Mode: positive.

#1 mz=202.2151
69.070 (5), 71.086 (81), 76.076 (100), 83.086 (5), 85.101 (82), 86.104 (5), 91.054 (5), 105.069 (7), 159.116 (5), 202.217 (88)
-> Ion C12H28NO+, likely [M+H]+ of C12H27NO; structure open. (p = 0.87). Retention 788 s.
Assigned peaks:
  69.070: C5H9+
  71.086: C5H11+
  76.076: C3H10NO+
  83.086: C6H11+
  85.101: C6H13+
  202.217: C12H28NO+ precursor

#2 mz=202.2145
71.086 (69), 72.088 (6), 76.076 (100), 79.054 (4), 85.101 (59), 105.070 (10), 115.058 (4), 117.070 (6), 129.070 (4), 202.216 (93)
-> Ion C12H28NO+, likely [M+H]+ of C12H27NO; structure open. (p = 0.87). Retention 791 s.
Assigned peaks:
  71.086: C5H11+
  76.076: C3H10NO+
  85.101: C6H13+
  202.216: C12H28NO+ precursor

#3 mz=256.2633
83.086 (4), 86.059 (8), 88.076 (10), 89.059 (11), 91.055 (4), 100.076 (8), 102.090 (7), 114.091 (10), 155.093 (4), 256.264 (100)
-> Tentative composition C16H34NO+. Retention 796 s.

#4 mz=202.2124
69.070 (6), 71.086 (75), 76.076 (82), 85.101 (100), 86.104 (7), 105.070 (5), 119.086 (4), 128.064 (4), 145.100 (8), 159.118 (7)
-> No formula scored well. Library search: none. Retention 801 s.

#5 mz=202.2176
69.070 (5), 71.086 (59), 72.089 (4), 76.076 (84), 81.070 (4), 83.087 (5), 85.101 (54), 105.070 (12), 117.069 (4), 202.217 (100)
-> Ion C12H28NO+, likely [M+H]+ of C12H27NO; structure open. (p = 0.87). Retention 803 s.
Assigned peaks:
  69.070: C5H9+
  71.086: C5H11+
  76.076: C3H10NO+
  81.070: C6H9+
  85.101: C6H13+
  202.217: C12H28NO+ precursor

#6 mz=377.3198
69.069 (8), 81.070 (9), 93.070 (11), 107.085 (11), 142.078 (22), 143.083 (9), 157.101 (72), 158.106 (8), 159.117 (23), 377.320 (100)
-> Tentative composition C28H41+. (p = 0.75). Retention 809 s.
Assigned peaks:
  69.069: C5H9+
  81.070: C6H9+
  93.070: C7H9+
  107.085: C8H11+
  142.078: C11H10+•
  157.101: C12H13+
  159.117: C12H15+
  377.320: C28H41+ precursor

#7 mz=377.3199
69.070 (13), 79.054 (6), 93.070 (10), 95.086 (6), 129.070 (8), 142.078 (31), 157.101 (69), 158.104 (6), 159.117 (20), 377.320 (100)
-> Tentative composition C28H41+. (p = 0.75). Retention 810 s.
Assigned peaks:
  69.070: C5H9+
  79.054: C6H7+
  93.070: C7H9+
  95.086: C7H11+
  129.070: C10H9+
  142.078: C11H10+•
  157.101: C12H13+
  159.117: C12H15+
  377.320: C28H41+ precursor

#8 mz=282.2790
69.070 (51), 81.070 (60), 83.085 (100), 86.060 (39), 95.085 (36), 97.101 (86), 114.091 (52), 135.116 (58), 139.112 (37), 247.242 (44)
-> A weak lead: FA 18:1 amide, C18H35NO, [M+H]+. (p = 0.51). Retention 814 s.
Assigned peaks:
  69.070: C5H9+
  81.070: C6H9+
  83.085: C6H11+
  86.060: C4H8NO+
  95.085: C7H11+
  97.101: C7H13+
  114.091: C6H12NO+
  135.116: C10H15+
  139.112: C9H15O+
  247.242: C18H31+ loss of H2O + NH3

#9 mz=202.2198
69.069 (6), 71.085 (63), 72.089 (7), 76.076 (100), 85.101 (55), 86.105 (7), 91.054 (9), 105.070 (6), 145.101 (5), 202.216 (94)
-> No formula scored well. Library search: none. Retention 814 s.

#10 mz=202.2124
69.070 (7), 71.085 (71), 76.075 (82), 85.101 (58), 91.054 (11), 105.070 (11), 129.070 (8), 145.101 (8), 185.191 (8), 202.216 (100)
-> No formula scored well. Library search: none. Retention 815 s.

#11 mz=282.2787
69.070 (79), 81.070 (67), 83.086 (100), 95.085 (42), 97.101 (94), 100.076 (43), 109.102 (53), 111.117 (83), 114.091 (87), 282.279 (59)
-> A weak lead: FA 18:1 amide, C18H35NO, [M+H]+. (p = 0.50). Retention 817 s.
Assigned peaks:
  69.070: C5H9+
  81.070: C6H9+
  83.086: C6H11+
  95.085: C7H11+
  97.101: C7H13+
  100.076: C5H10NO+
  111.117: C8H15+
  114.091: C6H12NO+
  282.279: C18H36NO+ precursor

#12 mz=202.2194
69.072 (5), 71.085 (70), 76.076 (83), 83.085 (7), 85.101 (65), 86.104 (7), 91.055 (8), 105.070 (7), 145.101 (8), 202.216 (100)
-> No formula scored well. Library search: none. Retention 820 s.

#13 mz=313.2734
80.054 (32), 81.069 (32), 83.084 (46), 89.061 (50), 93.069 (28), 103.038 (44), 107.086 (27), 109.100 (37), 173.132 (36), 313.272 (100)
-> Tentative composition C19H37O3+. Retention 823 s.

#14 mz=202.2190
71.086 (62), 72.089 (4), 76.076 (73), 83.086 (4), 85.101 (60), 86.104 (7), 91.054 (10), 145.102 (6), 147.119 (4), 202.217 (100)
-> Ion C12H28NO+, likely [M+H]+ of C12H27NO; structure open. (p = 0.85). Retention 825 s.
Assigned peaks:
  71.086: C5H11+
  76.076: C3H10NO+
  83.086: C6H11+
  85.101: C6H13+
  202.217: C12H28NO+ precursor

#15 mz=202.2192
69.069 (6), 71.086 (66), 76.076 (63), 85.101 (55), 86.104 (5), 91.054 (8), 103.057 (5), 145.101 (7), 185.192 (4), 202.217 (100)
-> No formula scored well. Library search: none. Retention 826 s.

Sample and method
Sample origin: Talaromyces amestolkiae
Acquired on: impact II
Preparation in this study: Fungal extracts analyzed on a Bruker Impact II QTOF mass spectrometer.
Material: fungal extract
Data set: Set of Amazonian fungal strains part 3
